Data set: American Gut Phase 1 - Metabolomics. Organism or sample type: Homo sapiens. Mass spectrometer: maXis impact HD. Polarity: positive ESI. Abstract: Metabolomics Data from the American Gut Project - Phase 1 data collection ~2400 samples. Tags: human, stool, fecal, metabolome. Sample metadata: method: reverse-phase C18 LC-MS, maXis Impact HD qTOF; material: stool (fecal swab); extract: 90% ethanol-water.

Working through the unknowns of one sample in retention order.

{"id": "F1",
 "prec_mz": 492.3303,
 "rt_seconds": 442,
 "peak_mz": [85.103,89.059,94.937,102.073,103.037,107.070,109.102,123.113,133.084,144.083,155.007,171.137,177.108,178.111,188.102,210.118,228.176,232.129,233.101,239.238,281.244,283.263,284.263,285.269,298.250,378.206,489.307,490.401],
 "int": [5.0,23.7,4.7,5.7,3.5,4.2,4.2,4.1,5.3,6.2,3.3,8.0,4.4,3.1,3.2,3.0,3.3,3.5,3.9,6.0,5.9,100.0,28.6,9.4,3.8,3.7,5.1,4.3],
 "ion": ["","","","","","C4H11O3+","C8H13+","","","","","C10H19O2+","","","","","","","","","","C18H35O2+","","","","","",""]}
Assignment: Tentative composition C28H46NO6+. A better scan would help confirm this. (p = 0.84)

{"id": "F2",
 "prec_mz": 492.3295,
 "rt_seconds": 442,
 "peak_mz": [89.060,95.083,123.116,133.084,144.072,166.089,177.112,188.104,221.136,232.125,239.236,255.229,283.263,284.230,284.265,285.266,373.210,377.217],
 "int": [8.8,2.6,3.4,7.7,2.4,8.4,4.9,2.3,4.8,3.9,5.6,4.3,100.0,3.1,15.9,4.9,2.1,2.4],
 "ion": ["","","","","","","","","","","C16H31O+","","C18H35O2+","","","","",""]}
Assignment: Tentative composition C28H46NO6+. A better scan would help confirm this. (p = 0.80)

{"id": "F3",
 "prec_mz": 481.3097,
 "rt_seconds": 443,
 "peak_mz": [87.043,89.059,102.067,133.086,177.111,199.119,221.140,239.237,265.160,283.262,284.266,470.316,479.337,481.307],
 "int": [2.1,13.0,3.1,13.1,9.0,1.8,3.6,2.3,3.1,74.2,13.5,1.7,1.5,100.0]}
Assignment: Small ions: 133.086 C6H13O3+, 89.059 C4H9O2+. Commonly read as 133.086 (polyethylene glycol unit), 89.059 (polyethylene glycol unit), though other structures fit. No formula scored well. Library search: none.

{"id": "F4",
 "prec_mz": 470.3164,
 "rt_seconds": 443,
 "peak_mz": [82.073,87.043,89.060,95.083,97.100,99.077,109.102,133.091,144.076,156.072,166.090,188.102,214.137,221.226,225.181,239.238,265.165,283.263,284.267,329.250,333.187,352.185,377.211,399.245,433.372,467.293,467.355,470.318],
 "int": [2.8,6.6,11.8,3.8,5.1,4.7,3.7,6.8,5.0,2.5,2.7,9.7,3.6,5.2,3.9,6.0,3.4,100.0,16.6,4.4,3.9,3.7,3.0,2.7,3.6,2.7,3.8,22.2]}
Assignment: Small ions: 144.076 C5H10N3O2+, 97.100 C7H13+, 89.060 C4H9O2+, 87.043 C4H7O2+. No formula scored well. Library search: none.

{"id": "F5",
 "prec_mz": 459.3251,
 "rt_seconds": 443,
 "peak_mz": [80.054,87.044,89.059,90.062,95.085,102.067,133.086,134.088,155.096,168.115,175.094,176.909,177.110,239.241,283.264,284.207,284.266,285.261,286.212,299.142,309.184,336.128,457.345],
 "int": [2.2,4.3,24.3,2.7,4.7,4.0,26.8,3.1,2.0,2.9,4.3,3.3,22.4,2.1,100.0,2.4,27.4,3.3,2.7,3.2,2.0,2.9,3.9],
 "ion": ["","C4H7O2+","","","C7H11+","","","","","","","","","","C18H35O2+","","","","","","","",""]}
Assignment: Tentative composition C30H44NaO2+. Another ion of the same compound would help confirm this. (p = 0.63)

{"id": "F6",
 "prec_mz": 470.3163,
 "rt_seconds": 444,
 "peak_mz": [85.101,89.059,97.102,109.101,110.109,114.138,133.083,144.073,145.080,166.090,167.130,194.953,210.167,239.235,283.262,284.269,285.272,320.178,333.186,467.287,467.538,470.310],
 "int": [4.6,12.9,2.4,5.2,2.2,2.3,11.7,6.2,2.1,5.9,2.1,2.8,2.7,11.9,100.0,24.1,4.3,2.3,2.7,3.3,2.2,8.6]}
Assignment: Small ions: 109.101 C8H13+, 89.059 C4H9O2+. No formula scored well. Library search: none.

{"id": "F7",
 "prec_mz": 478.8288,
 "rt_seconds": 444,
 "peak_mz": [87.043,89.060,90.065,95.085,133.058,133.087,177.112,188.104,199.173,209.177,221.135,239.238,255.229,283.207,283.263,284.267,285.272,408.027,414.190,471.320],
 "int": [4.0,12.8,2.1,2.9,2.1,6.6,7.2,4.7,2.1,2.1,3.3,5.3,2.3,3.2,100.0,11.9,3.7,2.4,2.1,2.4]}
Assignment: Small ions: 133.087 C6H13O3+, 89.060 C4H9O2+. No formula scored well. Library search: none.

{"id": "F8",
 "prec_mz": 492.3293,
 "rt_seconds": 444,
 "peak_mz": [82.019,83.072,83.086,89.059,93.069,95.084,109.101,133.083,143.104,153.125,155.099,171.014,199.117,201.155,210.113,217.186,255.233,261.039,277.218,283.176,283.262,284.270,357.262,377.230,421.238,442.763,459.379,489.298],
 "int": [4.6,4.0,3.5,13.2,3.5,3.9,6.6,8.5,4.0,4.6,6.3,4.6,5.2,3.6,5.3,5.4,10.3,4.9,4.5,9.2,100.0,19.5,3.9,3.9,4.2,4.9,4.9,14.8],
 "ion": ["","","","","","","C8H13+","","","","","","","","C11H16NO3+","","C16H31O2+","","","","C18H35O2+","","","","","","",""]}
Assignment: Tentative composition C28H46NO6+. A better scan would help confirm this. (p = 0.82)

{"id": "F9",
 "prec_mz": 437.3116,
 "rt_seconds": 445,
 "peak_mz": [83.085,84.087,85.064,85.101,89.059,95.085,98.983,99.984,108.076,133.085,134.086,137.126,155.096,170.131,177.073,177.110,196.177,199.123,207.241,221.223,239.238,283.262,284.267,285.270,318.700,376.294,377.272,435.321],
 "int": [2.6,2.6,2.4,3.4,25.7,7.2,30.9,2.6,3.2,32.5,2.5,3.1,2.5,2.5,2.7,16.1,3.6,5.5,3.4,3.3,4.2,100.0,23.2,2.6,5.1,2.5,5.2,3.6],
 "ion": ["","","","","C4H9O2+","C7H11+","","","","C6H13O3+","","","","","","","","","","","C16H31O+","C18H35O2+","","","","","",""]}
Assignment: Tentative composition C22H45O8+. A better scan would help confirm this. (p = 0.79)

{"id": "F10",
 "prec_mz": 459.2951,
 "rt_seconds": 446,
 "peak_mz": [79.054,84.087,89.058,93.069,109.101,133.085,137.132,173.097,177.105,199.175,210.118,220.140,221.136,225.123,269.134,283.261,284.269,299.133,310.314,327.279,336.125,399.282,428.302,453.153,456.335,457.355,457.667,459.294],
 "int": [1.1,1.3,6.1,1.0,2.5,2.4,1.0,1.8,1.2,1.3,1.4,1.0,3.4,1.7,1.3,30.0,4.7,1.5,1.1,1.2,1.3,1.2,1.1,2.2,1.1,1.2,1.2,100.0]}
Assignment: Mass differences fit C6H8O6 to 283.261. Small ions: 109.101 C8H13+. No formula scored well. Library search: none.

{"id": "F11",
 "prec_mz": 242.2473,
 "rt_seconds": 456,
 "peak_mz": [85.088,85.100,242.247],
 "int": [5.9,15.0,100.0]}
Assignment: The ion is C15H32NO+. A better scan would help confirm this.

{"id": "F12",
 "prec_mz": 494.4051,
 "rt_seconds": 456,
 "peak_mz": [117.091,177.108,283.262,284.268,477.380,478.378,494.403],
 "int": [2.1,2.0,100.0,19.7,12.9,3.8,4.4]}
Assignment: The ion is C26H56NO7+. Much of the strong signal is not assigned to this ion.

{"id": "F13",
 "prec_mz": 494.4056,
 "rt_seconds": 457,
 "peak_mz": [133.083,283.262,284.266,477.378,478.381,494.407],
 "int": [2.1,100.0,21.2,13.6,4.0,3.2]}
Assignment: The ion is C26H56NO7+. Much of the strong signal is not assigned to this ion.

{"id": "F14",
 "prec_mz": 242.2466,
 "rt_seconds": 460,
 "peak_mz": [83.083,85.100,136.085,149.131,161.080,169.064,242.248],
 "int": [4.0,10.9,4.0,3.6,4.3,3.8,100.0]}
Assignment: Tentative composition C15H32NO+. A better scan would help confirm this.

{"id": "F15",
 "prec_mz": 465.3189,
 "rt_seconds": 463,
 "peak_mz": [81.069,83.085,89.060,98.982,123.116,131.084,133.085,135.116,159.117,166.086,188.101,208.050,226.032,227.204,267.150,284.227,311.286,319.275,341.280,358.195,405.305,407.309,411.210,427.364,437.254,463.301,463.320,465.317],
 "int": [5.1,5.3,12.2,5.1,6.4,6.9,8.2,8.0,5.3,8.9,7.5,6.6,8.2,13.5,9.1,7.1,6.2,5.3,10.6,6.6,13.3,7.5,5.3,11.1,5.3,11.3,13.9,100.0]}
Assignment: Tentative composition C27H45O6+. A better scan would help confirm this.

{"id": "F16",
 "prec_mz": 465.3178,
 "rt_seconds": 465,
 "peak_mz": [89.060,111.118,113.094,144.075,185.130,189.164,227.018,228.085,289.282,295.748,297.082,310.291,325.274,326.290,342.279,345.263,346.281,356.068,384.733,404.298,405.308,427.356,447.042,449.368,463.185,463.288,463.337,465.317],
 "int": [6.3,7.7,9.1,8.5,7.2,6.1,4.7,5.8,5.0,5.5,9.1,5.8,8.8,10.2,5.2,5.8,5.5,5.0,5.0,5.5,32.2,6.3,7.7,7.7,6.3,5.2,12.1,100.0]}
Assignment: Tentative composition C25H46NaO6+. A better scan would help confirm this.

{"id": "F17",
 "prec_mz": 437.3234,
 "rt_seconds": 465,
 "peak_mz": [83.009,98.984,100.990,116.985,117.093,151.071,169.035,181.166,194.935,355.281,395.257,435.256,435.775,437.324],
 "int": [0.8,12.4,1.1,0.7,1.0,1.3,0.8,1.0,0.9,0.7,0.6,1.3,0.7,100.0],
 "ion": ["C2H4NaO2+","","","","","","","","","C19H40NaO4+","","","","C24H46NaO5+ (precursor)"]}
Assignment: Tentative composition C24H46NaO5+. Another ion of the same compound would help confirm this. (p = 0.70)

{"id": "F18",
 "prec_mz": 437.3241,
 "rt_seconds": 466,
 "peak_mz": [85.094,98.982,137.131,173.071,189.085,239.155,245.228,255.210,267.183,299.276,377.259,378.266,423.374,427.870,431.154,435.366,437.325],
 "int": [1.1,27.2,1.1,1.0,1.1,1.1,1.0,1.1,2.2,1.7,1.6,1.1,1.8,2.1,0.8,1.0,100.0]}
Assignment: Tentative composition C24H46NaO5+. Another ion of the same compound would help confirm this.

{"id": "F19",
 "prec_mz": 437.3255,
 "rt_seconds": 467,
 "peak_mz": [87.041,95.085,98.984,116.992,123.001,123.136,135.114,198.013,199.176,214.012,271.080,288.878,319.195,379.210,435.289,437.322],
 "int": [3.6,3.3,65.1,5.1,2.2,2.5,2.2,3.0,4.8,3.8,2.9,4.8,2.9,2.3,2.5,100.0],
 "ion": ["","C7H11+","","","","","","","","","","","","","","C24H46NaO5+ (precursor)"]}
Assignment: Tentative composition C24H46NaO5+. Another ion of the same compound would help confirm this. (p = 0.52)
